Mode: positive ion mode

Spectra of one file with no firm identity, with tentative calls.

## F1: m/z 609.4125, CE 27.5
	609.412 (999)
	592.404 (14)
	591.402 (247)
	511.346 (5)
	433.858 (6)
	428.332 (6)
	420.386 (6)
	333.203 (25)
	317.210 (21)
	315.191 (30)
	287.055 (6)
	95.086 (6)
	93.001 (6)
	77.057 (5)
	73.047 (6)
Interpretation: Ion formula probably C36H58NaO6+. (p = 0.78).
Peaks:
317.210 = C18H30NaO3+
333.203 = C18H30NaO4+
591.402 = C36H56NaO5+
609.412 = C36H58NaO6+ (precursor)

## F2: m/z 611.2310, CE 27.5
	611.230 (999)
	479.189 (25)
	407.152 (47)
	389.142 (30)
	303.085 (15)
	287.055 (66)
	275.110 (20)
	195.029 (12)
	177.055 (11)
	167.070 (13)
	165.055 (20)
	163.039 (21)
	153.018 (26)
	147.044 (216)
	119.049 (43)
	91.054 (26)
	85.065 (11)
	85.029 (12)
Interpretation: Neutral losses: C5H8O4 to 479.189. Candidate ion formulas, none certain: C27H40NaO14+ (score 0.61, explains 95%). The first would be C27H40O14 as [M+Na]+. If C27H40NaO14+: peaks explained: 479.189 C22H32NaO10+, 407.152 C15H28NaO11+, 389.142 C15H26NaO10+, 303.085 C14H16NaO6+, 287.055 C15H11O6+, 275.110 C10H20NaO7+, 195.029 C9H7O5+, 177.055 C10H9O3+, 167.070 C9H11O3+, 165.055 C9H9O3+, 163.039 C9H7O3+, 153.018 C7H5O4+, 147.044 C9H7O2+, 119.049 C8H7O+, 91.054 C7H7+, 85.065 C5H9O+, 85.029 C4H5O2+. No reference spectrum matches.

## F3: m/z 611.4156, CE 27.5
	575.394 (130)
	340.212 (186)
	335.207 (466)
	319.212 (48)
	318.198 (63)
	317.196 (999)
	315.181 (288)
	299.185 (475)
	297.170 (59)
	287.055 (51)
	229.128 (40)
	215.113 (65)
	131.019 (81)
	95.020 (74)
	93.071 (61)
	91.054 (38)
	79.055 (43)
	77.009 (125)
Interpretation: Neutral losses: 2 H2O to 575.394. Fragments with one fitting formula: 93.071 C7H9+. Formula: undetermined. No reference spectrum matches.

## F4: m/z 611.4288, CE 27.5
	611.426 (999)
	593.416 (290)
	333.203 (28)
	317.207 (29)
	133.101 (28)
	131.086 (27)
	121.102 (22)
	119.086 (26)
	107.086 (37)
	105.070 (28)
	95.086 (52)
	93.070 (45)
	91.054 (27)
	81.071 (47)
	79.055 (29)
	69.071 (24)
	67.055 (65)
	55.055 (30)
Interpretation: Ion formula probably C36H60NaO6+.

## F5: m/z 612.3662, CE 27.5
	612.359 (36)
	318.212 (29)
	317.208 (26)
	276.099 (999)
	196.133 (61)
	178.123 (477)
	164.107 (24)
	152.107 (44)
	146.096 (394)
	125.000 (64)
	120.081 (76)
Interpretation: Candidate ion formulas, none certain: C32H55NO8P+ (score 0.82, explains 91%). The first would be C32H54NO8P as [M+H]+. If C32H55NO8P+: peaks explained: 276.099 C11H19NO5P+, 196.133 C11H18NO2+, 178.123 C11H16NO+, 152.107 C9H14NO+, 146.096 C10H12N+, 125.000 C2H6O4P+, 120.081 C8H10N+. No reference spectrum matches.

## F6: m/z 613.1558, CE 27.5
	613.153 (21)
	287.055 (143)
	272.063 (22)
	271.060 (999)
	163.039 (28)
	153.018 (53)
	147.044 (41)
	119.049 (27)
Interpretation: Ion formula probably C30H29O14+. (p = 0.80).
Peaks:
147.044 = C9H7O2+
153.018 = C7H5O4+
271.060 = C15H11O5+
287.055 = C15H11O6+
613.153 = C30H29O14+ (precursor)

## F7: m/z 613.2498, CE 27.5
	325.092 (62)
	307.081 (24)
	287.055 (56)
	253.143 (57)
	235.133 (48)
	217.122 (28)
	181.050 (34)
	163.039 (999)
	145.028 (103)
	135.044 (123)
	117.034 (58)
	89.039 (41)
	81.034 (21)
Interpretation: Ion formula probably C29H41O14+. (p = 0.58).
Peaks:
89.039 = C7H5+
117.034 = C8H5O+
135.044 = C8H7O2+
145.028 = C9H5O2+
163.039 = C9H7O3+
235.133 = C14H19O3+
253.143 = C14H21O4+
287.055 = C15H11O6+
325.092 = C15H17O8+

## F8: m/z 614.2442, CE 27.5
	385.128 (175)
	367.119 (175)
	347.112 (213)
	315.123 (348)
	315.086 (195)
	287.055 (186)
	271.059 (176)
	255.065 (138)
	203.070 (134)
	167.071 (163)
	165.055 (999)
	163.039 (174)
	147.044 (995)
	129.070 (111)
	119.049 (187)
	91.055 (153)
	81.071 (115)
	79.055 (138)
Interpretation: Ion formula probably C28H40NO14+. (p = 0.90).
Peaks:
79.055 = C6H7+
81.071 = C6H9+
91.055 = C7H7+
119.049 = C8H7O+
129.070 = C10H9+
147.044 = C9H7O2+
163.039 = C9H7O3+
165.055 = C9H9O3+
167.071 = C9H11O3+
203.070 = C12H11O3+
255.065 = C15H11O4+
287.055 = C15H11O6+
315.123 = C18H19O5+
347.112 = C18H19O7+
